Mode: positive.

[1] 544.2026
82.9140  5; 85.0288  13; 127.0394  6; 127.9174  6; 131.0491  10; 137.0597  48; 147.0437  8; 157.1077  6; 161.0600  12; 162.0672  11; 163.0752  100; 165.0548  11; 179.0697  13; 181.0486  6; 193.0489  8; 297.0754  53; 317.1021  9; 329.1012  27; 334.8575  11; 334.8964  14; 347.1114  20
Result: Fragments with one fitting formula: 127.0394 C6H7O3+, 85.0288 C4H5O2+. Formula: undetermined. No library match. RT 224 s.

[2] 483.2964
85.0286  13 C4H5O2+; 95.0859  7 C7H11+; 97.0285  8 C5H5O2+; 121.1012  16 C9H13+; 123.1170  8 C9H15+; 127.0391  11 C6H7O3+; 136.1523  6; 137.0959  12 C9H13O+; 145.0493  11 C6H9O4+; 147.1166  24 C11H15+; 151.1117  48 C10H15O+; 165.1271  12 C11H17O+; 201.1633  6 C15H21+; 267.2108  11; 273.2208  25 C19H29O+; 285.2209  23 C20H29O+; 303.2298  30; 311.2574  24 C19H35O3+; 321.2029  19; 321.2422  100 C20H33O3+; 334.9398  20; 334.9758  9; 335.0018  8; 483.2954  49 C26H43O8+ (precursor)
Result: Ion formula probably C26H43O8+. A better scan would help confirm this. RT 338 s.

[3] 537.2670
51.0313  2; 81.0338  3 C5H5O+; 82.9210  3; 97.0289  2 C5H5O2+; 131.0488  7 C9H7O+; 137.0599  11 C8H9O2+; 163.0754  41 C10H11O2+; 164.0828  3; 169.9648  2; 175.0756  11 C11H11O2+; 178.0493  17; 191.0705  3 C11H11O3+; 195.0655  3 C10H11O4+; 196.0604  7; 201.9775  2; 205.0860  6 C12H13O3+; 217.0858  9 C13H13O3+; 221.0820  2 C12H13O4+; 235.0959  7 C13H15O4+; 250.9772  2; 299.0589  4; 299.1297  3; 300.0629  3; 304.0803  5 C12H16O9+•; 322.0920  14; 327.1240  4; 334.8409  3; 334.8767  5; 340.1033  9; 375.2147  6 C20H32NaO5+; 537.2669  100 C26H42NaO10+ (precursor)
Result: Ion C26H42NaO10+, likely [M+Na]+ of C26H42O10; structure open. Another ion of the same compound would help confirm this. RT 251 s.

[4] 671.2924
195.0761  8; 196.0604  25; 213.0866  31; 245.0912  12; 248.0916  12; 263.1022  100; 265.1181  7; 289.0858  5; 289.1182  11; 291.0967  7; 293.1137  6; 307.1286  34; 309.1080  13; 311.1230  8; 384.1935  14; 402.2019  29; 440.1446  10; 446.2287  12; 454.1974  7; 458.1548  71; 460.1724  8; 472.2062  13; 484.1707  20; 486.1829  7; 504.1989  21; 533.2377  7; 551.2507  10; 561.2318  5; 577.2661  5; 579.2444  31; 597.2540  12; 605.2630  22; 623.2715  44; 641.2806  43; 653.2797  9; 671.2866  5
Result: Ion formula probably C32H47O15+. A better scan would help confirm this. Some main peaks are unassigned, so the spectrum may be mixed. RT 254 s.

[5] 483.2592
57.0341  6 C3H5O+; 61.0291  18 C2H5O2+; 73.0290  87 C3H5O2+; 85.0289  12 C4H5O2+; 97.0287  17 C5H5O2+; 115.0390  39 C5H7O3+; 121.0649  19 C8H9O+; 121.1016  6 C9H13+; 123.1169  7 C9H15+; 133.0494  21 C5H9O4+; 135.0805  71 C9H11O+; 135.1167  10 C10H15+; 137.0963  6 C9H13O+; 147.1166  9 C11H15+; 161.0959  13 C11H13O+; 165.1276  9 C11H17O+; 181.0858  20 C10H13O3+; 183.1378  6 C11H19O2+; 206.1384  5; 239.1807  6 C18H23+; 241.1949  8 C18H25+; 245.1899  17 C17H25O+; 251.1790  8 C19H23+; 257.1896  15 C18H25O+; 269.1895  30 C19H25O+; 285.1843  9 C19H25O2+; 287.2004  57 C19H27O2+; 297.1859  12; 303.1959  24 C19H27O3+; 305.2106  100 C19H29O3+; 315.1953  18 C20H27O3+; 333.2063  21 C20H29O4+; 351.2167  54 C20H31O5+; 365.1591  6 C19H25O7+; 411.9080  5; 483.2603  35 C25H39O9+ (precursor)
Result: Ion C25H39O9+, likely [M+H]+ of C25H38O9; structure open. RT 260 s.

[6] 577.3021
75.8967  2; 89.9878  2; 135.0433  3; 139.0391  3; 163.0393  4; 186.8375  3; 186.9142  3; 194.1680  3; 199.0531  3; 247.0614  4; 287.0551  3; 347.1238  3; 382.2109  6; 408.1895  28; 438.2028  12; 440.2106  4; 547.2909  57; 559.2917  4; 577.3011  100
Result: Mass differences fit CH2O to 547.2909. Fragments with one fitting formula: 139.0391 C7H7O3+. Formula: undetermined. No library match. RT 305 s.

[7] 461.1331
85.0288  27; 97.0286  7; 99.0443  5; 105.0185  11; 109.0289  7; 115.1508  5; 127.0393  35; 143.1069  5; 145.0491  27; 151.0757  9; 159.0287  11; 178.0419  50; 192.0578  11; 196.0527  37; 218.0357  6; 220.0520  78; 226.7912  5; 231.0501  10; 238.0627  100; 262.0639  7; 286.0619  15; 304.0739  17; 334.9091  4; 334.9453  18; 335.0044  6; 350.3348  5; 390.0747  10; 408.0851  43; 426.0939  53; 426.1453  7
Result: Fragments with one fitting formula: 143.1069 C8H15O2+, 127.0393 C6H7O3+, 109.0289 C6H5O2+, 105.0185 C3H5O4+, 99.0443 C5H7O2+, 97.0286 C5H5O2+, 85.0288 C4H5O2+. Ranked ion formulas (unconfirmed): C18H26N2O10P+ (score 0.29, explains 93%). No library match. RT 334 s.

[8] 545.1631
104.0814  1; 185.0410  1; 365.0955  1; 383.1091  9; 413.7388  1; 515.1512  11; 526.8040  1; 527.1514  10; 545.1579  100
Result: Mass differences fit H2O to 527.1514, CH2O to 515.1512, C6H10O5 to 383.1091. Fragments with one fitting formula: 104.0814 C3H10N3O+. Formula: undetermined. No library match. RT 245 s.

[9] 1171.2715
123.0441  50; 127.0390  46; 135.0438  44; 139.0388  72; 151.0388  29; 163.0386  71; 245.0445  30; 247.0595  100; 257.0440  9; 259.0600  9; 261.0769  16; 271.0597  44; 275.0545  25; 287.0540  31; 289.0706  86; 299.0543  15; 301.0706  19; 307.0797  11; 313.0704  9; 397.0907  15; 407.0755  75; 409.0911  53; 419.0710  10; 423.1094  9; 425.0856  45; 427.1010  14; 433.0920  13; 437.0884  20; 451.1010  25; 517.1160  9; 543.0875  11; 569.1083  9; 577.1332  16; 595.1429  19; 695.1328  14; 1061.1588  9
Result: Fragments with one fitting formula: 127.0390 C6H7O3+, 123.0441 C7H7O2+. Formula: undetermined. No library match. RT 194 s.

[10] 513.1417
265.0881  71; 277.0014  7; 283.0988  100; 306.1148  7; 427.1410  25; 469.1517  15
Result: Mass differences fit CO2 to 469.1517, C3H2O3 to 427.1410. Formula: undetermined. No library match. RT 314 s.

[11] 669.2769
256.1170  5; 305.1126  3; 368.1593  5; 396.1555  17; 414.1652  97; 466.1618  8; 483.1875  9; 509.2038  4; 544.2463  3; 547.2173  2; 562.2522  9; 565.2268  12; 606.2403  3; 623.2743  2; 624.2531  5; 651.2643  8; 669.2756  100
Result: Ion formula probably C32H45O15+. A better scan would help confirm this. RT 275 s.

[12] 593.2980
334.9391  9; 334.9792  6; 335.0714  3; 355.0713  5; 390.8075  4; 406.1758  7 C23H24N3O4+; 424.1824  4; 430.2317  7; 436.1857  11 C24H26N3O5+; 486.9150  3; 508.9304  3; 517.2611  3; 545.2761  74 C31H37N4O5+; 575.2858  100 C32H39N4O6+; 593.2968  74 C32H41N4O7+ (precursor)
Result: Ion formula probably C32H41N4O7+. RT 328 s.

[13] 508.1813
73.0289  15 C3H5O2+; 97.0291  3; 115.0393  7 C5H7O3+; 131.0491  25 C9H7O+; 137.0601  12 C8H9O2+; 143.0302  4; 162.0675  18 C10H10O2+•; 163.0751  100 C10H11O2+; 179.0701  5 C10H11O3+; 180.0776  4; 187.0388  46 C11H7O3+; 205.0496  35 C11H9O4+; 291.0647  7; 293.0796  7; 305.0809  11; 309.0750  5; 309.7225  5; 311.0906  36 C18H15O5+; 323.0900  20; 329.1013  4 C18H17O6+; 334.9027  4; 336.2627  4; 341.1013  66 C19H17O6+; 359.1125  11 C19H19O7+; 383.1152  5
Result: Ion formula probably C24H30NO11+. RT 311 s.

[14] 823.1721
69.0338  8 C4H5O+; 76.9422  5; 85.0289  30 C4H5O2+; 87.0081  5 C3H3O3+; 105.0182  8 C3H5O4+; 109.0285  9 C6H5O2+; 127.0390  34 C6H7O3+; 145.0493  16 C6H9O4+; 159.0286  14 C6H7O5+; 183.1564  6; 247.0605  17 C13H11O5+; 285.0396  7 C15H9O6+; 287.0549  21 C15H11O6+; 289.0358  9 C14H9O7+; 299.0555  9 C16H11O6+; 329.0670  8 C17H13O7+; 334.8386  9; 334.8753  15; 343.4176  6; 423.0674  7; 502.9994  6; 524.0347  8; 552.5729  7; 561.1201  8 C33H21O9+; 575.1185  100 C30H23O12+; 746.1016  10; 789.8473  9
Result: Ion formula probably C39H35O20+. RT 260 s.

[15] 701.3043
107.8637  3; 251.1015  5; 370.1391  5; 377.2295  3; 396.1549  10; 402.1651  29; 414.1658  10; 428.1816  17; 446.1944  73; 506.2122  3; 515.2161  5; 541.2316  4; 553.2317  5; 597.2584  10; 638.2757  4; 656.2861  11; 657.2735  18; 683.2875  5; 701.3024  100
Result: Mass differences fit CH3NO to 656.2861. Formula: undetermined. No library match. RT 265 s.

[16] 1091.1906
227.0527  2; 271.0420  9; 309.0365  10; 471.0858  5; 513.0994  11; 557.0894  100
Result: The ion is C48H44NaO28+. Some main peaks are unassigned, so the spectrum may be mixed. RT 307 s.

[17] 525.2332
121.0649  2; 131.0489  3; 133.0647  26 C9H9O+; 137.0596  100 C8H9O2+; 145.0647  3; 147.0802  3; 149.0598  3; 151.0751  10 C9H11O2+; 163.0751  55 C10H11O2+; 175.0751  3; 177.0910  2; 189.0907  5 C12H13O2+; 203.1063  8 C13H15O2+; 217.0857  2; 263.1063  5 C18H15O2+; 295.1325  23; 327.1586  26 C20H23O4+; 351.1571  3
Result: Tentatively Secoisolariciresinol monoglucoside, COc1cc(CC(CO)C(COC2OC(CO)C(O)C(O)C2O)Cc2ccc(O)c(OC)c2)ccc1O or a related isomer (C26H36O11, [M+H]+). RT 268 s.
Candidates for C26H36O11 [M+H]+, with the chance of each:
Secoisolariciresinol monoglucoside, COc1cc(CC(CO)C(COC2OC(CO)C(O)C(O)C2O)Cc2ccc(O)c(OC)c2)ccc1O (0.27)
none of these (0.73)

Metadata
Sample origin: Dryopteris
Mass spectrometer: Orbitrap Fusion
Setting: botanical garden, adult live plants
Material: stem
Dataset: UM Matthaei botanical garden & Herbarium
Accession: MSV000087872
